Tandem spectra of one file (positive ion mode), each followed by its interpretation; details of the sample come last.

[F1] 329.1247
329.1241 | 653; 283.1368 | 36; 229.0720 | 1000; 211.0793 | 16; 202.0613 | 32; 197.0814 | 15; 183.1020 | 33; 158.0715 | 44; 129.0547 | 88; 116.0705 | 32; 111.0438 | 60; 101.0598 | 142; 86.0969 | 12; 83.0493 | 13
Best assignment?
Ranked ion formulas (unconfirmed): C16H17N4O4+ (90% of fragment height). Top candidate: [M+H]+ of C16H16N4O4. Assuming C16H17N4O4+: main product ions: 229.0720 C11H9N4O2+, 158.0715 C9H8N3+, 129.0547 C6H9O3+, 111.0438 C6H7O2+, 101.0598 C5H9O2+. Elutes at 565 s.

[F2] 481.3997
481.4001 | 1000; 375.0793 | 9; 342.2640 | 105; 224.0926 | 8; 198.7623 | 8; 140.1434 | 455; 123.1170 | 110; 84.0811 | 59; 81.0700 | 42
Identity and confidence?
Likely Bis(2,2,6,6-tetramethyl-4-piperidyl)sebacate, CC1(C)CC(OC(=O)CCCCCCCCC(=O)OC2CC(C)(C)NC(C)(C)C2)CC(C)(C)N1 (C28H52N2O4, [M+H]+). Elutes at 579 s.
Candidates for C28H52N2O4 [M+H]+, with the chance of each: Bis(2,2,6,6-tetramethyl-4-piperidyl)sebacate, CC1(C)CC(OC(=O)CCCCCCCCC(=O)OC2CC(C)(C)NC(C)(C)C2)CC(C)(C)N1 (0.81) | none of these (0.19)
Assigned peaks: 81.0700 = C6H9+ | 84.0811 = C5H10N+ tetrahydropyridinium (piperidine type) | 123.1170 = C9H15+ | 140.1434 = C9H18N+ (piece *C1CC(C)(C)NC(C)(C)C1) | 342.2640 = C19H36NO4+ (piece *OC(=O)CCCCCCCCC(=O)OC1CC(C)(C)NC(C)(C)C1) | 481.4001 = C28H53N2O4+ (precursor)

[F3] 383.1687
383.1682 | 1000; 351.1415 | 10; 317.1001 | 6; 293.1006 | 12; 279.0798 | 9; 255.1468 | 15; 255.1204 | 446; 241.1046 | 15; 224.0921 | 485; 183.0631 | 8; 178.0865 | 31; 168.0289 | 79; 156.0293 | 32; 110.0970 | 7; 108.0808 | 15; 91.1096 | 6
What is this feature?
Ion formula probably C17H28NaO8+. A better scan would help confirm this. Elutes at 586 s.

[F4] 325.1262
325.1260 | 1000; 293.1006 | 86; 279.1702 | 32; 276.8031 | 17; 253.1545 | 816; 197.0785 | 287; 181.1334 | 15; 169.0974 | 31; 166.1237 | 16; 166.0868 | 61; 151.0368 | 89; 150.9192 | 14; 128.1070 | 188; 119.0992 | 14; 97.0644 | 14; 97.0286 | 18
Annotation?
The ion is C14H22NaO7+. A better scan would help confirm this. Elutes at 588 s.

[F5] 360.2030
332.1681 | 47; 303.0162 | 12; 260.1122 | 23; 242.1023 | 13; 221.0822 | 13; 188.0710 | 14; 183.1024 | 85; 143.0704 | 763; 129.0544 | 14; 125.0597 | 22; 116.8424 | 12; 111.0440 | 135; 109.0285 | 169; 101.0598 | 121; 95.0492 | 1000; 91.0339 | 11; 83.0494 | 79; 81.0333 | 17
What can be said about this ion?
Ion formula probably C17H30NO7+. This ion alone may not settle the call. Elutes at 590 s.
Assigned peaks: 83.0494 = C5H7O+ | 95.0492 = C6H7O+ | 101.0598 = C5H9O2+ | 109.0285 = C6H5O2+ | 111.0440 = C6H7O2+ | 143.0704 = C7H11O3+ | 183.1024 = C10H15O3+ (C7H15NO4 lost)

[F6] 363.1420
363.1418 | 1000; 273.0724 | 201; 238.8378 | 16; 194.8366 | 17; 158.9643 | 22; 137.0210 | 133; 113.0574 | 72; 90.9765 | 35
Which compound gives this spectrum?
Ion formula probably C17H24NaO7+. Elutes at 591 s.
Assigned peaks: 113.0574 = C4H10NaO2+ | 137.0210 = C5H6NaO3+ | 273.0724 = C13H14NaO5+ (C4H10O2 lost) | 363.1418 = C17H24NaO7+ (precursor)

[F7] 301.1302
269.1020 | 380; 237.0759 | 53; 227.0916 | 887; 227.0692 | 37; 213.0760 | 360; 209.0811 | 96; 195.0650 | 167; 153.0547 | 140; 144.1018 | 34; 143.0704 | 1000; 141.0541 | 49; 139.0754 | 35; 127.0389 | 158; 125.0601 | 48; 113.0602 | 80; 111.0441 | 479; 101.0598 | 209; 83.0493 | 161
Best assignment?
Ranked ion formulas (unconfirmed): C15H17N4O3+ (95% of fragment height). Small ions: 153.0547 C8H9O3+, 143.0704 C7H11O3+, 113.0602 C6H9O2+, 111.0441 C6H7O2+, 101.0598 C5H9O2+, 83.0493 C5H7O+. Elutes at 593 s.

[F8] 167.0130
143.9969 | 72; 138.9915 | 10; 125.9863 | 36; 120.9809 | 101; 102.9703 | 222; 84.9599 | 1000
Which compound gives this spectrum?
Reads as inorganic or metal-containing ion. Elutes at 595 s.

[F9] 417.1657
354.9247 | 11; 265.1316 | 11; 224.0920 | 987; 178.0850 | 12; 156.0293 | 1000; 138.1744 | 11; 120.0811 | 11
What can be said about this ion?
Ranked ion formulas (unconfirmed): C21H25N2O7+ (87% of fragment height). Top candidate: [M+H]+ of C21H24N2O7. Assuming C21H25N2O7+: fragment formulas: 224.0920 C11H14NO4+, 156.0293 C6H6NO4+. Elutes at 598 s.

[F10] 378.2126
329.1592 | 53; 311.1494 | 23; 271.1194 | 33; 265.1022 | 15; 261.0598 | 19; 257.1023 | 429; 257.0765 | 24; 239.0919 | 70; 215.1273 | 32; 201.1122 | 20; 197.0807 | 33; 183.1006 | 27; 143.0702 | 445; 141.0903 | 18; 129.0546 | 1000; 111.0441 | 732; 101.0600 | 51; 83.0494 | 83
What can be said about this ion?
Ion C17H32NO8+, likely [M+NH4]+ of C17H28O8; structure open. Likely class: Carboxylic acids and derivatives. Elutes at 600 s.
Assigned peaks: 83.0494 = C5H7O+ | 101.0600 = C5H9O2+ | 111.0441 = C6H7O2+ | 129.0546 = C6H9O3+ | 143.0702 = C7H11O3+ | 329.1592 = C16H25O7+ (CH7NO lost)

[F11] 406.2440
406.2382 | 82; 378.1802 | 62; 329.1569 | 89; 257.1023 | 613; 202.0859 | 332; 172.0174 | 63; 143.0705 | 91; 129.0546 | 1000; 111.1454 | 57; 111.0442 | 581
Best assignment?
Small ions: 143.0705 C7H11O3+, 111.0442 C6H7O2+. Elutes at 601 s.

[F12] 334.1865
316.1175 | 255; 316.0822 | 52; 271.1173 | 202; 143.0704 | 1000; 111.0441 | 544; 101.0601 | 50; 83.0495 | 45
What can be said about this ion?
Ion C15H28NO7+, likely [M+NH4]+ of C15H24O7; structure open. Elutes at 603 s.
Assigned peaks: 83.0495 = C5H7O+ | 101.0601 = C5H9O2+ | 111.0441 = C6H7O2+ | 143.0704 = C7H11O3+ (C8H17NO4 lost) | 271.1173 = C13H19O6+ (C2H9NO lost)

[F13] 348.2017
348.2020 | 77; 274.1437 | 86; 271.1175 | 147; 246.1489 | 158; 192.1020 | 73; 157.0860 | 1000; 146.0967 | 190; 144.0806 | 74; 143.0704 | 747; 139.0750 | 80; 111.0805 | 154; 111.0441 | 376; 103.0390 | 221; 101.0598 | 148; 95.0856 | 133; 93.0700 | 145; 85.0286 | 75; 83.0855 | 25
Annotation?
Ion C16H30NO7+, likely [M+NH4]+ of C16H26O7; structure open. Elutes at 604 s.
Assigned peaks: 85.0286 = C4H5O2+ | 93.0700 = C7H9+ | 95.0856 = C7H11+ | 101.0598 = C5H9O2+ | 103.0390 = C4H7O3+ | 111.0441 = C6H7O2+ | 111.0805 = C7H11O+ | 139.0750 = C8H11O2+ | 143.0704 = C7H11O3+ | 157.0860 = C8H13O3+ (C8H17NO4 lost) | 246.1489 = C15H20NO2+ (CH10O5 lost) | 271.1175 = C13H19O6+ (C3H11NO lost) | 348.2020 = C16H30NO7+ (precursor)

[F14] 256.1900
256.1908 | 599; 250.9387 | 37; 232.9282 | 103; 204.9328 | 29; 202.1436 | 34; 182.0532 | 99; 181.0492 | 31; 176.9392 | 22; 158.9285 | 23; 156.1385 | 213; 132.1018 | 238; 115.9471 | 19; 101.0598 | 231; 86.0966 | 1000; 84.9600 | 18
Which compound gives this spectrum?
Ion formula probably C14H26NO3+. Elutes at 612 s.
Assigned peaks: 86.0966 = C5H12N+ (C9H14O3 lost) | 101.0598 = C5H9O2+ (C9H17NO lost) | 132.1018 = C6H14NO2+ (C8H12O lost) | 156.1385 = C9H18NO+ (C5H8O2 lost) | 256.1908 = C14H26NO3+ (precursor)

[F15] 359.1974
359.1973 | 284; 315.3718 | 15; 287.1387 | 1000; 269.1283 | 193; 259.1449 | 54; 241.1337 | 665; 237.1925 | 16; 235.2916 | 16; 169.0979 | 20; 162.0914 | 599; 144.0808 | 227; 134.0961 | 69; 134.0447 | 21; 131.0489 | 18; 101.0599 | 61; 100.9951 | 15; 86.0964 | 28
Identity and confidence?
Ranked ion formulas (unconfirmed): C20H27N2O4+ (91% of fragment height). Top candidate: [M+H]+ of C20H26N2O4. Assuming C20H27N2O4+: fragment formulas: 287.1387 C16H19N2O3+, 269.1283 C16H17N2O2+, 259.1449 C15H19N2O2+, 241.1337 C15H17N2O+, 162.0914 C10H12NO+, 144.0808 C10H10N+, 134.0961 C9H12N+, 101.0599 C5H9O2+. Elutes at 617 s.

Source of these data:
Sample origin: Serratia plymuthica
Acquired on: Q-Exactive
Preparation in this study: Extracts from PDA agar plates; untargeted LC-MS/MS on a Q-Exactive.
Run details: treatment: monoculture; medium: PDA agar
Project: Fusarium - Serratia Interaction
Tags: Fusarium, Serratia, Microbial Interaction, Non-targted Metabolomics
